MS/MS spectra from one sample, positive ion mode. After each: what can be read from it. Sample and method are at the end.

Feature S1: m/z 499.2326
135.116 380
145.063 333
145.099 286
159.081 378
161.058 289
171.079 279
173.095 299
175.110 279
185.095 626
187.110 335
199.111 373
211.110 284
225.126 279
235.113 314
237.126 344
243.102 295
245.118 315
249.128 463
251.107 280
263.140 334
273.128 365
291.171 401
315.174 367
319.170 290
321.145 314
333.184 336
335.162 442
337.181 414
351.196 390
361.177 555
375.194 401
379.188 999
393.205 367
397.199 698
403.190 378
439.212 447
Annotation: Best ion formula, uncertain: C28H35O8+. Observed at 6.8 min.
Peak assignments: 135.116 C10H15+; 145.063 C10H9O+; 161.058 C10H9O2+; 171.079 C12H11O+; 173.095 C12H13O+; 175.110 C12H15O+; 185.095 C13H13O+; 187.110 C13H15O+; 199.111 C14H15O+; 211.110 C15H15O+; 225.126 C16H17O+; 237.126 C17H17O+; 243.102 C15H15O3+; 249.128 C18H17O+; 251.107 C17H15O2+; 273.128 C20H17O+; 291.171 C21H23O+; 315.174 C23H23O+; 319.170 C22H23O2+; 321.145 C21H21O3+; 333.184 C23H25O2+; 335.162 C22H23O3+; 351.196 C23H27O3+; 361.177 C24H25O3+; 375.194 C25H27O3+; 379.188 C24H27O4+; 393.205 C25H29O4+; 397.199 C24H29O5+; 403.190 C26H27O4+; 439.212 C26H31O6+

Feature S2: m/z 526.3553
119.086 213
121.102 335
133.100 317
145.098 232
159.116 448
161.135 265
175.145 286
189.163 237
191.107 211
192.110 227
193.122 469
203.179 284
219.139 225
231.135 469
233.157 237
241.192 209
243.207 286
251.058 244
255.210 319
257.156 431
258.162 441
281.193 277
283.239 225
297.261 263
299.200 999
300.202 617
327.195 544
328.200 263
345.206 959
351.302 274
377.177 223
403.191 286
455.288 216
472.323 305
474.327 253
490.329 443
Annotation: Ion C29H52NO5S+, likely [M+H]+ of C29H51NO5S; structure open. Likely class: Steroids and steroid derivatives. This scan alone may not settle the call. Observed at 7.0 min.
Peak assignments: 119.086 C9H11+; 121.102 C9H13+; 133.100 C10H13+; 159.116 C12H15+; 161.135 C9H21S+; 189.163 C14H21+; 191.107 C12H15O2+; 193.122 C12H17O2+; 203.179 C15H23+; 219.139 C11H23O2S+; 233.157 C12H25O2S+; 255.210 C19H27+; 257.156 C14H25O2S+; 258.162 C17H22O2+•; 281.193 C17H29OS+; 283.239 C21H31+; 297.261 C19H37S+; 345.206 C18H33O4S+; 351.302 C26H39+; 472.323 C29H46NO2S+; 490.329 C29H48NO3S+

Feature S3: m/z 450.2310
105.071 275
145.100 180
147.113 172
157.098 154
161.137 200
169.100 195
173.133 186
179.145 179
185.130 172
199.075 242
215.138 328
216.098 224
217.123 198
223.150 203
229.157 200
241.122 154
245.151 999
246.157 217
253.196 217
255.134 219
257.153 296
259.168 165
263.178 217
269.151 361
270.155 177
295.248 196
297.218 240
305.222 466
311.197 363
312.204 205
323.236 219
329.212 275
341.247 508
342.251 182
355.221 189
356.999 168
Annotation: Fragments with one fitting formula: 173.133 C13H17+, 145.100 C11H13+. No confident formula. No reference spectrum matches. Observed at 6.8 min.

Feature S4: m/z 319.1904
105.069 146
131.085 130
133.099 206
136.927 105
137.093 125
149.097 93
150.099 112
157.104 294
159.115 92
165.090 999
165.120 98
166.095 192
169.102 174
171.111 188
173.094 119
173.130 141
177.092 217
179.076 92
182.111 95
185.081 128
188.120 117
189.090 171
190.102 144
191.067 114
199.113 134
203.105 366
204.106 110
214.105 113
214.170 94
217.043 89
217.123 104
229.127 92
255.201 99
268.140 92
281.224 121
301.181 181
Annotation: Best ion formula, uncertain: C19H27O4+. This scan alone may not settle the call. Observed at 7.0 min.

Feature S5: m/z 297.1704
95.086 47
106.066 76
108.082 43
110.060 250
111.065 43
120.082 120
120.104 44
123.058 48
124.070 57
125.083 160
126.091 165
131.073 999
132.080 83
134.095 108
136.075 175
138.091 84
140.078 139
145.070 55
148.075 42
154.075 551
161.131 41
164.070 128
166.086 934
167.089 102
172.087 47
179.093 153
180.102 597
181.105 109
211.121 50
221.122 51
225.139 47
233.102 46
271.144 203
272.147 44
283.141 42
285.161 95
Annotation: Fragments with one fitting formula: 132.080 C9H10N+, 106.066 C7H8N+. No confident formula. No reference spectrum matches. Observed at 7.4 min.

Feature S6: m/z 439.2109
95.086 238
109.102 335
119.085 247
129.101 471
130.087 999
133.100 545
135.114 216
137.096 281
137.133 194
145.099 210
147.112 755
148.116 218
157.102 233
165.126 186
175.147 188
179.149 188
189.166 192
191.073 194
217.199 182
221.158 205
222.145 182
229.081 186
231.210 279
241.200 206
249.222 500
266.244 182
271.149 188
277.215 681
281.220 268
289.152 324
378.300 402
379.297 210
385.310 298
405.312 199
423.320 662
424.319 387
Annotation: Fragments with one fitting formula: 130.087 C6H12NO2+, 119.085 C9H11+, 95.086 C7H11+. No confident formula. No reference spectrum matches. Observed at 6.9 min.

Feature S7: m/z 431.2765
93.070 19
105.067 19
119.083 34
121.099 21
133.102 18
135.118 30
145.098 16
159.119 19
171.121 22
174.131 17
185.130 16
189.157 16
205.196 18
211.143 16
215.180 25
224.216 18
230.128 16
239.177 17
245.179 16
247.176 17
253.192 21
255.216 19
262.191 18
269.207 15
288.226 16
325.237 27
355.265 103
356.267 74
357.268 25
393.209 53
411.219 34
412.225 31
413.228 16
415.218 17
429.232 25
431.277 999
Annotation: The ion is C24H40NaO5+. Observed at 7.2 min.

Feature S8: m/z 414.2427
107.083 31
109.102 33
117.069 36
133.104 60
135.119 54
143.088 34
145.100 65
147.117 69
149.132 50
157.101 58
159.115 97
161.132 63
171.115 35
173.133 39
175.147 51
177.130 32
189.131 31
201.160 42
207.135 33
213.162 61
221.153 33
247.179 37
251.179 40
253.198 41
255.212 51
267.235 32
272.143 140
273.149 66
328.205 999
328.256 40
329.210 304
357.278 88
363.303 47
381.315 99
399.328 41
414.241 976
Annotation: Candidate ion formulas, none certain: C28H32NO2+, score 0.64. Assuming C28H32NO2+: assigned ions: 328.205 C24H26N+, 272.143 C20H18N+, 251.179 C19H23+, 213.162 C16H21+, 175.147 C13H19+, 161.132 C12H17+, 159.115 C12H15+, 157.101 C12H13+, 149.132 C11H17+, 147.117 C11H15+, 145.100 C11H13+. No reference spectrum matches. Observed at 7.3 min.

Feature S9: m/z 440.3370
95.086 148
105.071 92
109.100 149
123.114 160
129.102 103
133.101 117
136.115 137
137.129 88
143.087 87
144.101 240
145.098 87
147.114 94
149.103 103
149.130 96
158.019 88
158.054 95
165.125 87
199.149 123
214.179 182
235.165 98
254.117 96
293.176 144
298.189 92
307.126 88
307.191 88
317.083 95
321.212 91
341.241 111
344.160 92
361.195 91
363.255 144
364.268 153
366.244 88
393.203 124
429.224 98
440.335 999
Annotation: Best ion formula, uncertain: C25H46NO5+. Observed at 7.2 min.

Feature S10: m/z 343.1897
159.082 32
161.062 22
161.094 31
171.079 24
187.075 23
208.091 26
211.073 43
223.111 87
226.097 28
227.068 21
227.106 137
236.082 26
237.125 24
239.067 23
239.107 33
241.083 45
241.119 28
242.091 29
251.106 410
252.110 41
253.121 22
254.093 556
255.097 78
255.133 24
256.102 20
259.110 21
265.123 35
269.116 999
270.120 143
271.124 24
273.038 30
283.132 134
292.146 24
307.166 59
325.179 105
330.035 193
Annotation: Ion C21H27O4+, likely [M+H]+ of C21H26O4; structure open. Observed at 6.8 min.
Peak assignments: 223.111 C16H15O+; 227.106 C15H15O2+; 254.093 C16H14O3+•; 269.116 C17H17O3+; 283.132 C18H19O3+; 307.166 C21H23O2+; 325.179 C21H25O3+

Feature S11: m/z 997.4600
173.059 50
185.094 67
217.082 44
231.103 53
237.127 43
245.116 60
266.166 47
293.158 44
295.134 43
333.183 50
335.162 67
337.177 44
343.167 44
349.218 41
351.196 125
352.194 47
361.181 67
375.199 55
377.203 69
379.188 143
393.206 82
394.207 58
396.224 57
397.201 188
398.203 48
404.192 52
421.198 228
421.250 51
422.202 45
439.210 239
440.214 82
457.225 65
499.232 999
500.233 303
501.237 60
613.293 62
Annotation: Best ion formula, uncertain: C56H69O16+. Another ion of the same compound would help confirm this. Observed at 6.8 min.
Peak assignments: 173.059 C11H9O2+; 185.094 C13H13O+; 237.127 C17H17O+; 245.116 C15H17O3+; 293.158 C13H25O7+; 333.183 C23H25O2+; 335.162 C22H23O3+; 337.177 C22H25O3+; 343.167 C24H23O2+; 349.218 C17H33O7+; 351.196 C23H27O3+; 375.199 C18H31O8+; 379.188 C24H27O4+; 393.206 C25H29O4+; 397.201 C24H29O5+; 421.198 C26H29O5+; 421.250 C31H33O+; 439.210 C26H31O6+; 457.225 C19H37O12+; 499.232 C28H35O8+; 613.293 C41H41O5+

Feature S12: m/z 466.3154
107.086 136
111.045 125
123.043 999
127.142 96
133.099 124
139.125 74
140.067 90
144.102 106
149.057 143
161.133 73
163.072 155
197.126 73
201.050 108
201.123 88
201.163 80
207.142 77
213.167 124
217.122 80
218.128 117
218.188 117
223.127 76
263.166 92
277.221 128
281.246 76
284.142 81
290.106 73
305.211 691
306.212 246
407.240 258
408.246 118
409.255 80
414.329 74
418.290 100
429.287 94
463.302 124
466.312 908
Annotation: Best ion formula, uncertain: C26H44NO6+. Observed at 6.9 min.
Peak assignments: 107.086 C8H11+; 123.043 C7H7O2+; 144.102 C7H14NO2+; 201.163 C15H21+; 217.122 C14H17O2+; 218.128 C14H18O2+•; 281.246 C18H33O2+; 305.211 C19H29O3+; 407.240 C23H35O6+; 409.255 C23H37O6+; 466.312 precursor

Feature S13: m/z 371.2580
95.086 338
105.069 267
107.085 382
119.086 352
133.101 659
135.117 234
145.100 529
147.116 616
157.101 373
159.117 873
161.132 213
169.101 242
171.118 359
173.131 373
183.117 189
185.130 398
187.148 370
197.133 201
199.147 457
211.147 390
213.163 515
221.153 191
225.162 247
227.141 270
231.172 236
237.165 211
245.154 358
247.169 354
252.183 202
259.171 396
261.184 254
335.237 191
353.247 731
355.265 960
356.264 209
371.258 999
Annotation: Ion C24H35O3+, likely [M+H-2H2O]+ of C24H38O5; structure open. Likely class: Steroids and steroid derivatives. Observed at 7.0 min.
Peak assignments: 95.086 C7H11+; 105.069 C8H9+; 107.085 C8H11+; 119.086 C9H11+; 133.101 C10H13+; 135.117 C10H15+; 145.100 C11H13+; 147.116 C11H15+; 157.101 C12H13+; 159.117 C12H15+; 161.132 C12H17+; 169.101 C13H13+; 173.131 C13H17+; 183.117 C14H15+; 187.148 C14H19+; 197.133 C15H17+; 199.147 C15H19+; 211.147 C16H19+; 213.163 C16H21+; 221.153 C14H21O2+; 225.162 C17H21+; 227.141 C16H19O+; 231.172 C16H23O+; 245.154 C16H21O2+; 247.169 C16H23O2+; 261.184 C17H25O2+; 335.237 C24H31O+; 353.247 C24H33O2+; 371.258 precursor

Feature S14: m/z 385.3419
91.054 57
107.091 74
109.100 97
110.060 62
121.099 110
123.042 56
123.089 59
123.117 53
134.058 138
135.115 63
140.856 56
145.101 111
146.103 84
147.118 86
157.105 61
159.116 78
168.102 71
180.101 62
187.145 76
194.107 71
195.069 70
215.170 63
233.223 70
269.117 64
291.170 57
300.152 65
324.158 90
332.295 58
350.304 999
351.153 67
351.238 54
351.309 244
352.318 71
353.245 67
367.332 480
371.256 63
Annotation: Best ion formula, uncertain: C22H45N2O3+. Observed at 7.0 min.
Peak assignments: 91.054 C7H7+; 109.100 C8H13+; 110.060 C6H8NO+; 123.117 C9H15+; 145.101 C11H13+; 159.116 C12H15+; 168.102 C9H14NO2+; 180.101 C10H14NO2+; 233.223 C12H29N2O2+; 332.295 C22H38NO+; 350.304 C22H40NO2+; 367.332 C22H43N2O2+

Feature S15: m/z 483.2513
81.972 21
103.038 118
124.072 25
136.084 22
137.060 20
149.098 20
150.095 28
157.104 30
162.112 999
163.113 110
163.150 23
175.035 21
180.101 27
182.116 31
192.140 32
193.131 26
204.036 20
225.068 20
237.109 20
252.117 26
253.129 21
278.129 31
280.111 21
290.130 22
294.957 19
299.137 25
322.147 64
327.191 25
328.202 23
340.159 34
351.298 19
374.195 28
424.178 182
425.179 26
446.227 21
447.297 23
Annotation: Neutral losses: C3H9N to 424.178. Fragments with one fitting formula: 162.112 C7H16NO3+, 103.038 C4H7O3+. No confident formula. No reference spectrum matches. Observed at 7.1 min.

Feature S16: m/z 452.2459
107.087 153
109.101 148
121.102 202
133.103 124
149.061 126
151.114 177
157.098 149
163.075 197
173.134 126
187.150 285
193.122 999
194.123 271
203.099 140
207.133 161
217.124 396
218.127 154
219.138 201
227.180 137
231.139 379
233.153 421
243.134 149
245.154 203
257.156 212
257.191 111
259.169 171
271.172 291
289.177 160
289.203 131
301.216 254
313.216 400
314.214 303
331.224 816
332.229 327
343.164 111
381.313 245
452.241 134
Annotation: Best ion formula, uncertain: C24H38NO5S+. Observed at 7.0 min.
Peak assignments: 109.101 C8H13+; 133.103 C7H17S+; 163.075 C10H11O2+; 173.134 C10H21S+; 187.150 C11H23S+; 193.122 C12H17O2+; 217.124 C11H21O2S+; 219.138 C14H19O2+; 227.180 C14H27S+; 231.139 C12H23O2S+; 233.153 C15H21O2+; 245.154 C16H21O2+; 257.156 C14H25O2S+; 259.169 C17H23O2+; 271.172 C15H27O2S+; 289.177 C18H25O3+; 289.203 C18H27NO2+•; 301.216 C20H29O2+; 313.216 C21H29O2+; 314.214 C17H32NO2S+; 331.224 C21H31O3+; 452.241 precursor

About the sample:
Listed for the study as a whole: Homo sapiens, Rattus norvegicus
MS platform: maXis
Preparation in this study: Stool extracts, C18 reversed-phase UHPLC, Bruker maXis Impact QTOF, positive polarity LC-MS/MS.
Material: stool
Method: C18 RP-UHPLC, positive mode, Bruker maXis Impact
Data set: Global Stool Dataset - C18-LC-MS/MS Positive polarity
Tags: Stool
Repository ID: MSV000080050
